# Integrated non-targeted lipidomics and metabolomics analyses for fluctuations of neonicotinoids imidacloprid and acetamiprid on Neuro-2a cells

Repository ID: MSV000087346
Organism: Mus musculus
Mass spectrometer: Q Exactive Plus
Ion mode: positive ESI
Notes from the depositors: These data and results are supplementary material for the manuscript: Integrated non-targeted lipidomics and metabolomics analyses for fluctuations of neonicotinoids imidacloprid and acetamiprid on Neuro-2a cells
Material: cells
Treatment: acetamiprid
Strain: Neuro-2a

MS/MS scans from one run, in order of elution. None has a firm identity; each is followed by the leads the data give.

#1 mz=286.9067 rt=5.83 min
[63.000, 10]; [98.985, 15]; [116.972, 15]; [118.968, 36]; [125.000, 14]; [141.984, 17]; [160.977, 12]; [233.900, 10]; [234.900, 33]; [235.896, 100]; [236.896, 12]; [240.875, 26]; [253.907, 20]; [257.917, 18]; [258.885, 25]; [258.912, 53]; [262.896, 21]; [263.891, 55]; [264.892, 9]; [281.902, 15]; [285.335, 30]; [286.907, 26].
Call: Reads as inorganic or metal-containing ion. (p = 0.80)

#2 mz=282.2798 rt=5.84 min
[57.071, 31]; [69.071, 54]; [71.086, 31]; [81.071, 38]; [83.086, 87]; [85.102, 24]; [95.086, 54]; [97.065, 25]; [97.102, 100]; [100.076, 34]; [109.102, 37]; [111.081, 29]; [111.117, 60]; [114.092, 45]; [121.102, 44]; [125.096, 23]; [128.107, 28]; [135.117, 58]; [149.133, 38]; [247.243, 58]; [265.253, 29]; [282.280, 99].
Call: A weak lead: FA 18:1 amide, C18H35NO, [M+H]+. (p = 0.63).
Assigned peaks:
  57.071: C4H9+
  69.071: C5H9+
  71.086: C5H11+
  81.071: C6H9+
  83.086: C6H11+
  85.102: C6H13+
  95.086: C7H11+
  97.065: C6H9O+
  97.102: C7H13+
  100.076: C5H10NO+
  109.102: C8H13+
  111.081: C7H11O+
  111.117: C8H15+
  114.092: C6H12NO+
  121.102: C9H13+
  125.096: C8H13O+
  128.107: C7H14NO+
  135.117: C10H15+
  149.133: C11H17+
  247.243: C18H31+ (H2O + NH3 lost)
  265.253: C18H33O+ (NH3 lost)
  282.280: C18H36NO+ precursor

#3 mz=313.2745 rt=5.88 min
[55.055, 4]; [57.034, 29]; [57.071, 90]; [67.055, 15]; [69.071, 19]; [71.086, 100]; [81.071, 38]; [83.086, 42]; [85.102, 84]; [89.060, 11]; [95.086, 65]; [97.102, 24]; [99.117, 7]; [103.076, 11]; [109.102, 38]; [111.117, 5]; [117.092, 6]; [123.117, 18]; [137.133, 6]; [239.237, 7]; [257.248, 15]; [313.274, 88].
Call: Probably MG 16:0, C19H38O4, as [M+H-H2O]+. (p = 0.84).
Assigned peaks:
  55.055: C4H7+
  57.034: C3H5O+
  57.071: C4H9+
  67.055: C5H7+
  69.071: C5H9+
  71.086: C5H11+
  81.071: C6H9+
  83.086: C6H11+
  85.102: C6H13+
  95.086: C7H11+
  97.102: C7H13+
  99.117: C7H15+
  103.076: C5H11O2+
  109.102: C8H13+
  111.117: C8H15+
  117.092: C6H13O2+
  123.117: C9H15+
  137.133: C10H17+
  257.248: C16H33O2+ (C3H4O lost)
  313.274: C19H37O3+ precursor

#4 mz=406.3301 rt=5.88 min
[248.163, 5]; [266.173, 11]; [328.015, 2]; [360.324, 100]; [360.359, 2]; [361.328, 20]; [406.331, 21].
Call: Tentative composition C23H45NNaO3+. This scan alone may not settle the call. (p = 0.90).
Structure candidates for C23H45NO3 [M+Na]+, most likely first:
  Serinolamide A, CCCCCCCCCCCCCC=CCCC(=O)N(C)C(CO)COC, p=21%
  11-(dodecanoylamino)undecanoic acid, CCCCCCCCCCCC(=O)NCCCCCCCCCCC(=O)O, p=3%
  not listed, p=76%
Assigned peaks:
  248.163: C13H23NNaO2+
  266.173: C13H25NNaO3+
  360.324: C22H43NNaO+ (CH2O2 lost)
  406.331: C23H45NNaO3+ precursor

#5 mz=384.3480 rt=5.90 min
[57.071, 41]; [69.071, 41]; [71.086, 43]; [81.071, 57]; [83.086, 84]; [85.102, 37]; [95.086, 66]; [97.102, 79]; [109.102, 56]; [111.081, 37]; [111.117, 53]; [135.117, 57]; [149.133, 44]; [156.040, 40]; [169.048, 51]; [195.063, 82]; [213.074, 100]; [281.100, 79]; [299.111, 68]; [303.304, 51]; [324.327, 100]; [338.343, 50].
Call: Composition C23H46NO3+; not identified further. (p = 0.99).
Assigned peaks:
  57.071: C4H9+
  69.071: C5H9+
  71.086: C5H11+
  81.071: C6H9+
  83.086: C6H11+
  85.102: C6H13+
  95.086: C7H11+
  97.102: C7H13+
  109.102: C8H13+
  111.081: C7H11O+
  111.117: C8H15+
  135.117: C10H15+
  149.133: C11H17+
  324.327: C21H42NO+ (C2H4O2 lost)
  338.343: C22H44NO+ (CH2O2 lost)

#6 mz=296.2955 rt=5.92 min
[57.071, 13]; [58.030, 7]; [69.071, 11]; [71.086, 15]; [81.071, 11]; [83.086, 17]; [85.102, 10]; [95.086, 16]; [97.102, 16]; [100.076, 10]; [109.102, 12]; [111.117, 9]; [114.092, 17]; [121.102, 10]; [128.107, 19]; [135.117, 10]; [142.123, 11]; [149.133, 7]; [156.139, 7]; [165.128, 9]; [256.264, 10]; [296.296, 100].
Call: C19H38NO+; most likely C19H37NO as [M+H]+. No structure assigned. (p = 0.75).
Assigned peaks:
  57.071: C4H9+
  58.030: C2H4NO+
  69.071: C5H9+
  71.086: C5H11+
  81.071: C6H9+
  83.086: C6H11+
  85.102: C6H13+
  95.086: C7H11+
  97.102: C7H13+
  100.076: C5H10NO+
  109.102: C8H13+
  111.117: C8H15+
  114.092: C6H12NO+
  121.102: C9H13+
  128.107: C7H14NO+
  135.117: C10H15+
  142.123: C8H16NO+
  149.133: C11H17+
  156.139: C9H18NO+
  256.264: C16H34NO+ (C3H4 lost)
  296.296: C19H38NO+ precursor

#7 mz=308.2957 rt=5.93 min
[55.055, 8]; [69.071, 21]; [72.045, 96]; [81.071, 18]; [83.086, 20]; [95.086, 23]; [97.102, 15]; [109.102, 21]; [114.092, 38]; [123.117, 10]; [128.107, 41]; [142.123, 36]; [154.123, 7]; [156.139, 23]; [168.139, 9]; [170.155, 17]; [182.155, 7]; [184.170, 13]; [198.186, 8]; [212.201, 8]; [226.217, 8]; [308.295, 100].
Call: A weak lead: FA 18:2 amide of dimethylamine, C20H37NO, [M+H]+. (p = 0.61).
Assigned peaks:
  55.055: C4H7+
  69.071: C5H9+
  72.045: C3H6NO+
  81.071: C6H9+
  83.086: C6H11+
  95.086: C7H11+
  97.102: C7H13+
  109.102: C8H13+
  114.092: C6H12NO+
  123.117: C9H15+
  128.107: C7H14NO+
  142.123: C8H16NO+
  154.123: C9H16NO+
  156.139: C9H18NO+
  168.139: C10H18NO+
  170.155: C10H20NO+
  182.155: C11H20NO+
  184.170: C11H22NO+
  198.186: C12H24NO+
  212.201: C13H26NO+ (C7H12 lost)
  226.217: C14H28NO+ (C6H10 lost)
  308.295: C20H38NO+ precursor

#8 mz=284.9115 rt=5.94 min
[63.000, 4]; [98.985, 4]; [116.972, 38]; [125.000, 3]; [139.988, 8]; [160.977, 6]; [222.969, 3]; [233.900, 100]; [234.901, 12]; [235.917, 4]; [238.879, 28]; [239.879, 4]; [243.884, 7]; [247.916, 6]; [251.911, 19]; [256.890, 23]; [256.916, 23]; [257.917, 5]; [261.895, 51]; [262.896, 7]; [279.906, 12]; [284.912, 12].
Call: Reads as inorganic or metal-containing ion. (p = 0.80)

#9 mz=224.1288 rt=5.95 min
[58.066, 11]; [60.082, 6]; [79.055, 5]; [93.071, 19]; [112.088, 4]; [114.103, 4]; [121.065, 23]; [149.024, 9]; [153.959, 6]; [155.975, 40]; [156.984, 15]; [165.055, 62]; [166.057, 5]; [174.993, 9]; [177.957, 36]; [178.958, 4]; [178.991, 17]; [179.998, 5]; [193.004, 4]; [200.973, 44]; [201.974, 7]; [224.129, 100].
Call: Tentative composition C12H18NO3+.

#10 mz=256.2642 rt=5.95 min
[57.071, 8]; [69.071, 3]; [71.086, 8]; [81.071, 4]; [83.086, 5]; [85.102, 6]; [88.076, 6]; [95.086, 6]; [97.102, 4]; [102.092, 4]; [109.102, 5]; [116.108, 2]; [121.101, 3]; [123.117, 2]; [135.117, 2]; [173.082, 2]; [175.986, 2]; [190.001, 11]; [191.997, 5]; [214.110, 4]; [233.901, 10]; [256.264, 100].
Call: Composition C16H34NO+; not identified further. (p = 1.00).
Assigned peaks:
  57.071: C4H9+
  69.071: C5H9+
  71.086: C5H11+
  81.071: C6H9+
  83.086: C6H11+
  85.102: C6H13+
  88.076: C4H10NO+
  95.086: C7H11+
  97.102: C7H13+
  102.092: C5H12NO+
  109.102: C8H13+
  116.108: C6H14NO+
  121.101: C9H13+
  123.117: C9H15+
  135.117: C10H15+
  256.264: C16H34NO+ precursor

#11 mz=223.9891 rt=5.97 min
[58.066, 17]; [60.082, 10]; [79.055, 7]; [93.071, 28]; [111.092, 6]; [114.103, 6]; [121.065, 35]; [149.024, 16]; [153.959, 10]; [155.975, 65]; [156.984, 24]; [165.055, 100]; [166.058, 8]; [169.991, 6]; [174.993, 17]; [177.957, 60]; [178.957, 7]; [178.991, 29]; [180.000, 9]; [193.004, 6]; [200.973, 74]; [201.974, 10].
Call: Reads as inorganic or metal-containing ion. This scan alone may not settle the call. (p = 0.78)

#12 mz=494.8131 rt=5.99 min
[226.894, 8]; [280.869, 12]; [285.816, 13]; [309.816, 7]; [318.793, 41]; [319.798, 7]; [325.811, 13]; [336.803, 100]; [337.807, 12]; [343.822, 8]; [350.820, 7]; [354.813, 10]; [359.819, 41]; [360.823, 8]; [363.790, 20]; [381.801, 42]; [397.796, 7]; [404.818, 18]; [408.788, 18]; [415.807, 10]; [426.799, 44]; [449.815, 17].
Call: Reads as inorganic or metal-containing ion. (p = 0.80)

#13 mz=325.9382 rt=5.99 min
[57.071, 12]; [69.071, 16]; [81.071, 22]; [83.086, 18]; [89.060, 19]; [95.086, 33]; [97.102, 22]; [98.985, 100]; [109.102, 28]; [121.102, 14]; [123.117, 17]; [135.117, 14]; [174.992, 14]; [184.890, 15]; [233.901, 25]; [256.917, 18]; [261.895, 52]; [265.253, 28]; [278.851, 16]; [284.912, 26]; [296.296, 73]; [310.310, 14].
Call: Reads as inorganic or metal-containing ion. (p = 0.80)

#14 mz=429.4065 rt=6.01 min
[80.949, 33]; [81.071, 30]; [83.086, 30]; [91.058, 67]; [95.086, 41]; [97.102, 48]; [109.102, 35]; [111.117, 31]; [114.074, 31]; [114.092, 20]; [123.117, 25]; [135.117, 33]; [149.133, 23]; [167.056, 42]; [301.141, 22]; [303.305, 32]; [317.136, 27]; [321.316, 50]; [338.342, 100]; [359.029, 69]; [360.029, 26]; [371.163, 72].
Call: Tentative composition C25H53N2O3+. This scan alone may not settle the call. (p = 0.75).
Assigned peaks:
  81.071: C6H9+
  83.086: C6H11+
  95.086: C7H11+
  97.102: C7H13+
  109.102: C8H13+
  111.117: C8H15+
  114.092: C6H12NO+
  123.117: C9H15+
  135.117: C10H15+
  149.133: C11H17+
  303.305: C22H39+
  321.316: C22H41O+
  338.342: C22H44NO+ (C3H9NO2 lost)

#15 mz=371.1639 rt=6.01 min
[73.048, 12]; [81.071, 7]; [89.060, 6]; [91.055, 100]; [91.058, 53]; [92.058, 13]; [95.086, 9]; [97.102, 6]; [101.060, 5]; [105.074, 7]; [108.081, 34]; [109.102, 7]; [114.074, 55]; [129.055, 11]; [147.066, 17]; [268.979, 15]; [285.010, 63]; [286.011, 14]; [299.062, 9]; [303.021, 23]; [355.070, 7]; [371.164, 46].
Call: Fragments with one fitting formula: 129.055 C6H9O3+, 109.102 C8H13+, 108.081 C7H10N+, 101.060 C5H9O2+, 97.102 C7H13+, 95.086 C7H11+, 91.055 C7H7+, 89.060 C4H9O2+, 81.071 C6H9+. Commonly read as 91.055 (benzyl or tropylium), though other structures fit.

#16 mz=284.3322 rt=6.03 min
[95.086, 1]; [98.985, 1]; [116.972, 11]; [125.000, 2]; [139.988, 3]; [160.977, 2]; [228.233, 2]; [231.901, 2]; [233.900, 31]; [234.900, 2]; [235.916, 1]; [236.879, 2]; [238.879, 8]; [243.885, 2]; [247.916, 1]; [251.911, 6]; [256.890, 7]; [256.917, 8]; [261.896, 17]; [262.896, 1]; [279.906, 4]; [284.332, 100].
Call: Reads as inorganic or metal-containing ion. (p = 0.80)

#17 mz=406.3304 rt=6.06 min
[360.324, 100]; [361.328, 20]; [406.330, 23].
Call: Tentative composition C23H45NNaO3+. (p = 0.53).
Structure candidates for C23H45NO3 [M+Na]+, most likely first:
  Serinolamide A, CCCCCCCCCCCCCC=CCCC(=O)N(C)C(CO)COC, p=26%
  not listed, p=74%
Assigned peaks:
  360.324: C22H43NNaO+ (CH2O2 lost)
  406.330: C23H45NNaO3+ precursor

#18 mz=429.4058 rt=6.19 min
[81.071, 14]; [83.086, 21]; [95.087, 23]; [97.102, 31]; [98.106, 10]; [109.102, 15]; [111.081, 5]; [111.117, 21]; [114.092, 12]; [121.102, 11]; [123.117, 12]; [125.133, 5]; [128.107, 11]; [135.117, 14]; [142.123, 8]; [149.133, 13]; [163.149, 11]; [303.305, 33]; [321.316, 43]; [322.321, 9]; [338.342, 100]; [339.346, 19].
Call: Tentative composition C25H53N2O3+. This scan alone may not settle the call. (p = 0.76).
Assigned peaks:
  81.071: C6H9+
  83.086: C6H11+
  95.087: C7H11+
  97.102: C7H13+
  109.102: C8H13+
  111.081: C7H11O+
  111.117: C8H15+
  114.092: C6H12NO+
  121.102: C9H13+
  123.117: C9H15+
  125.133: C9H17+
  128.107: C7H14NO+
  135.117: C10H15+
  142.123: C8H16NO+
  149.133: C11H17+
  163.149: C12H19+
  303.305: C22H39+
  321.316: C22H41O+
  338.342: C22H44NO+ (C3H9NO2 lost)

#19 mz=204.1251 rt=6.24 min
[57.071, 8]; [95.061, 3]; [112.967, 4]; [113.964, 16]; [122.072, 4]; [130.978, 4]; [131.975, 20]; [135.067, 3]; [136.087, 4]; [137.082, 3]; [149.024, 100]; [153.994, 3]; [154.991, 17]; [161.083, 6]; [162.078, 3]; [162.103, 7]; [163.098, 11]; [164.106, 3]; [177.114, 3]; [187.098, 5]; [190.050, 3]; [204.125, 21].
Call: Tentative composition C10H14N5+. The call may need more than this one scan. Much of the strong signal is not assigned to this ion.

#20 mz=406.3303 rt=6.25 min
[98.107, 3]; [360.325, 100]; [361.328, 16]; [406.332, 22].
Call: C23H45NNaO3+; most likely C23H45NO3 as [M+Na]+. No structure assigned. (p = 0.71).
Structure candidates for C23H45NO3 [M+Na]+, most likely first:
  Serinolamide A, CCCCCCCCCCCCCC=CCCC(=O)N(C)C(CO)COC, p=26%
  11-(dodecanoylamino)undecanoic acid, CCCCCCCCCCCC(=O)NCCCCCCCCCCC(=O)O, p=4%
  not listed, p=70%
Assigned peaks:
  360.325: C22H43NNaO+ (CH2O2 lost)
  406.332: C23H45NNaO3+ precursor

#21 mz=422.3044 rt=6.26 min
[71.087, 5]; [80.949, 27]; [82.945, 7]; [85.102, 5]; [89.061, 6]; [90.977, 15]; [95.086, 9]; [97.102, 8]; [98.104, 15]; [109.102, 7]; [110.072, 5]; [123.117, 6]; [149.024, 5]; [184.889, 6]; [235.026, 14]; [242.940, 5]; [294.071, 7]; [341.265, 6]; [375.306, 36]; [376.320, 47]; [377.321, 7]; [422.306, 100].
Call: Fragments with one fitting formula: 123.117 C9H15+, 110.072 C5H8N3+, 109.102 C8H13+, 97.102 C7H13+, 95.086 C7H11+, 89.061 C4H9O2+, 85.102 C6H13+, 71.087 C5H11+.

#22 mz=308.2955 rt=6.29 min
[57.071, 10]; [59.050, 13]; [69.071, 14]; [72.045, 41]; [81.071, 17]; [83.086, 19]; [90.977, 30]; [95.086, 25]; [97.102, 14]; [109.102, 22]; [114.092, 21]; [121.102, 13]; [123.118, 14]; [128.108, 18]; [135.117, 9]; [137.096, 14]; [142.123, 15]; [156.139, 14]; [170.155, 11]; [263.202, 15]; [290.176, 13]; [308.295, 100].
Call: A weak lead: FA 20:2 amide, C20H37NO, [M+H]+. (p = 0.51).
Assigned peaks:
  57.071: C4H9+
  59.050: C3H7O+
  69.071: C5H9+
  72.045: C3H6NO+
  81.071: C6H9+
  83.086: C6H11+
  95.086: C7H11+
  97.102: C7H13+
  109.102: C8H13+
  114.092: C6H12NO+
  121.102: C9H13+
  123.118: C9H15+
  128.108: C7H14NO+
  135.117: C10H15+
  137.096: C9H13O+
  142.123: C8H16NO+
  156.139: C9H18NO+
  170.155: C10H20NO+
  308.295: C20H38NO+ precursor
